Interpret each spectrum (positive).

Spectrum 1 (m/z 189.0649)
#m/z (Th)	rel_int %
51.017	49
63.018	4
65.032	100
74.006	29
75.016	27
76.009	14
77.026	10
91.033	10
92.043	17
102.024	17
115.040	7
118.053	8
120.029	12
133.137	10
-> Ion formula C10H9N2O2+; adduct and structure open. A better scan would help confirm this. Some main peaks are unassigned, so the spectrum may be mixed. RT = 88 s

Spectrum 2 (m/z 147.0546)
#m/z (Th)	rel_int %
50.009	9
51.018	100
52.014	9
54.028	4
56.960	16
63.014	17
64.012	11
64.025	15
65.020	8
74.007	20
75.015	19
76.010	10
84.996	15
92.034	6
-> Ion formula C8H7N2O+; adduct and structure open. A better scan would help confirm this. Some main peaks are unassigned, so the spectrum may be mixed. RT = 88 s

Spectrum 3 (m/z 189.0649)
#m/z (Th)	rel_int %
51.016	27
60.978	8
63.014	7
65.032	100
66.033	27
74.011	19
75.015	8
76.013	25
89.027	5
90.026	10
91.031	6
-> Ion formula C10H9N2O2+; adduct and structure open. A better scan would help confirm this. Some main peaks are unassigned, so the spectrum may be mixed. RT = 88 s

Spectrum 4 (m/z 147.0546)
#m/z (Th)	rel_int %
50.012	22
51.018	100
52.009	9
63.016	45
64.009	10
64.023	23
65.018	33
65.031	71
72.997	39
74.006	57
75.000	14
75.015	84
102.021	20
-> Ion formula C8H7N2O+; adduct and structure open. A better scan would help confirm this. Some main peaks are unassigned, so the spectrum may be mixed. RT = 88 s

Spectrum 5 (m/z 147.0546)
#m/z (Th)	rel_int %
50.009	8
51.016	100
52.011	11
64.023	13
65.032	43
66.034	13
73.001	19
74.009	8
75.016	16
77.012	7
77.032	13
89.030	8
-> Best ion formula, uncertain: C8H7N2O+. A better scan would help confirm this. Some main peaks are unassigned, so the spectrum may be mixed. RT = 89 s

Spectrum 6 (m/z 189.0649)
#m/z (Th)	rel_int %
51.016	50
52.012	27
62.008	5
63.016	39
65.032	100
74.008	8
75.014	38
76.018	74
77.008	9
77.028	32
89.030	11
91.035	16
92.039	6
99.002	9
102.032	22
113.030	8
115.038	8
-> Ion formula C10H9N2O2+; adduct and structure open. A better scan would help confirm this. Some main peaks are unassigned, so the spectrum may be mixed. RT = 89 s

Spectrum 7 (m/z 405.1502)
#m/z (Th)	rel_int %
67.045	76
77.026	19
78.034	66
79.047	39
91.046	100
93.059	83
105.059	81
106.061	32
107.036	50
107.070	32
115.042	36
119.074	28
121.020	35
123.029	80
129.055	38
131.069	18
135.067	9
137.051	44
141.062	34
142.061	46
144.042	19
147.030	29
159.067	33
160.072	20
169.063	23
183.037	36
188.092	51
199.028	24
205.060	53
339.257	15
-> Low-mass fragments fit 107.070 C4H11O3+, 78.034 C5H4N+. Formula: undetermined. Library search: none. RT = 89 s

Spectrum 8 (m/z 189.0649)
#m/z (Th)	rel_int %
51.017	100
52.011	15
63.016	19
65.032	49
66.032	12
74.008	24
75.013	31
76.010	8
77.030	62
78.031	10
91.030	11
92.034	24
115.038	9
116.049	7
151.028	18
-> Ion formula C10H9N2O2+; adduct and structure open. A better scan would help confirm this. Some main peaks are unassigned, so the spectrum may be mixed. RT = 90 s

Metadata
Sample origin: Antarctic bacteria
MS platform: Agilent QTOF
This injection: medium: ES
Project: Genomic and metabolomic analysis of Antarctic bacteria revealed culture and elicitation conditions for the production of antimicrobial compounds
